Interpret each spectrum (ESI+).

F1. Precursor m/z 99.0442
over 25% at m/z 69.0340 [C4H5O+ loss of CH2O], 71.0497 [C4H7O+ loss of CO], 99.0443 [precursor].
up to 25% at m/z 53.0392 [C4H5+ loss of CH2O2], 55.0185 [C3H3O+ loss of C2H4O], 55.0549 [C4H7+ loss of CO2], 56.0499, 56.9655, 57.0340 [C3H5O+ loss of C2H2O], 58.0293, 58.0656, 72.0450, 72.9376, 79.0545, 81.0338 [C5H5O+ loss of H2O], 81.0702, 83.0859, 87.0042, 88.0043.
What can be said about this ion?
Best ion formula, uncertain: C5H7O2+. Confidence 0.62. Retention time: 109 s.

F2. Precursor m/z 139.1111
over 25% at m/z 68.9977, 69.0704 [C5H9+ loss of C4H6O], 83.0496 [C5H7O+ loss of C4H8], 93.0701 [C7H9+ loss of C2H6O], 111.0078, 112.0392, 121.1011 [C9H13+ loss of H2O], 139.1115 [precursor].
up to 25% at m/z 55.0186 [C3H3O+ loss of C6H12], 56.9653, 67.0547, 69.0340 [C4H5O+ loss of C5H10], 79.0546 [C6H7+ loss of C3H8O], 81.0703 [C6H9+ loss of C3H6O], 84.9601, 87.0442, 91.0546 [C7H7+ loss of C2H8O], 95.0497, 95.0857 [C7H11+ loss of C2H4O], 97.0652 [C6H9O+ loss of C3H6], 111.0441, 111.0806, 112.0757, 119.0180, 121.0288, 121.0395, 121.0646, 122.0601.
Identity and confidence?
Ion C9H15O+, likely [M+H]+ of C9H14O; structure open. Confidence 0.75. Retention time: 110 s.
Possible structures for C9H14O [M+H]+ (probability): Isophorone, CC1=CC(=O)CC(C)(C)C1 0.04; 7-methylocta-1,6-dien-3-one, C=CC(=O)CCC=C(C)C 0.04; Trans,cis-2,6-Nonadienal, CCC=CCCC=CC=O 0.03; something else 0.89

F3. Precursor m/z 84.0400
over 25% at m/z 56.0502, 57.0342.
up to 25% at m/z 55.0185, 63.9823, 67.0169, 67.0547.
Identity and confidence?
Formula: undetermined. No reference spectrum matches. Retention time: 110 s.

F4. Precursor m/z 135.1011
over 25% at m/z 73.0653 [C4H9O+ from *CCOCC], 89.0599 [C4H9O2+ loss of C2H6O].
up to 25% at m/z 57.0341, 59.0497, 69.0339 [C4H5O+ loss of C2H10O2], 71.0497, 73.0288, 74.0683, 86.0965, 91.0545, 99.0443, 104.1072, 107.0491, 113.9350, 117.0908, 124.0391, 127.0383, 129.0174, 129.0546, 130.0498, 132.1020.
What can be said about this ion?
[M+H]+ of C6H14O3, probably 2-(2-Ethoxyethoxy)ethanol, CCOCCOCCO. Class: Organooxygen compounds. A better scan would help confirm this. Confidence 0.73. Retention time: 111 s.
Possible structures for C6H14O3 [M+H]+ (probability): 2-(2-Ethoxyethoxy)ethanol, CCOCCOCCO 0.73; something else 0.27

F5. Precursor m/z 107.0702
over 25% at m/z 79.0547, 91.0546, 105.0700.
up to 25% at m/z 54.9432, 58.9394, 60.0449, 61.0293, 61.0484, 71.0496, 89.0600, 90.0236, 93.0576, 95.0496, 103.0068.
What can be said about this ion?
The ion is C4H11O3+. Some main peaks are unassigned, so the spectrum may be mixed. Retention time: 111 s.

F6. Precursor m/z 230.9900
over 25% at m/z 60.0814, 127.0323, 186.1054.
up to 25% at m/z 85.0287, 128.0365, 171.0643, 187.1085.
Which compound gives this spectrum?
Best ion formula, uncertain: C6H8KO7+. Another ion of the same compound would help confirm this. Some main peaks are unassigned, so the spectrum may be mixed. Retention time: 111 s.

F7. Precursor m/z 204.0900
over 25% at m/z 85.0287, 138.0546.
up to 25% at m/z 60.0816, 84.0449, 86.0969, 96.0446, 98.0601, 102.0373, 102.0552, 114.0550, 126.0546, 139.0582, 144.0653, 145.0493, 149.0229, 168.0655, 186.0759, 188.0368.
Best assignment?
Low-mass fragments fit 84.0449 C4H6NO+. Formula: undetermined. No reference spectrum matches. Retention time: 111 s.

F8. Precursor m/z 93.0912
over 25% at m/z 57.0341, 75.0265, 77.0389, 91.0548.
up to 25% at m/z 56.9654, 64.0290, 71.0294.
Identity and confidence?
Formula: undetermined. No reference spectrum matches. Retention time: 112 s.

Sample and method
The study covers: Bacteria, Fungi
Acquired on: Q Exactive Plus
Material: building material coupon swab
Setting: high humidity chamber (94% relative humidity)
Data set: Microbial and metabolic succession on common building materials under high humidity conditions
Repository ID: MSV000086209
